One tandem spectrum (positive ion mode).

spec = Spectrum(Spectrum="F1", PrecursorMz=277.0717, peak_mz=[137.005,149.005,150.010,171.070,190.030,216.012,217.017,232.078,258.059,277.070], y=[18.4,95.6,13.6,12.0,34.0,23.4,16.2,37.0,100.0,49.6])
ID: Best ion formula, uncertain: C14H14NO3S+. The selected precursor is its M+1 isotope peak. Estimated probability 0.70. It comes off at 1.0 min.

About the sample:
Source: Mus musculus
Acquired on: impact
Study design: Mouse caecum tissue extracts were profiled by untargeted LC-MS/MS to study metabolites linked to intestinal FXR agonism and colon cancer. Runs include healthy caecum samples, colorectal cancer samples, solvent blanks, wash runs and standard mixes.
Health: healthy
Method: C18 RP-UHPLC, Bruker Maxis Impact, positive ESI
Extract: methanol-water (1:1)
Material: caecum tissue
Project: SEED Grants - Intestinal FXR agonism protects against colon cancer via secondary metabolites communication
Tags: SEED Grants, Mouse, GNPS, Metabolomics
Repository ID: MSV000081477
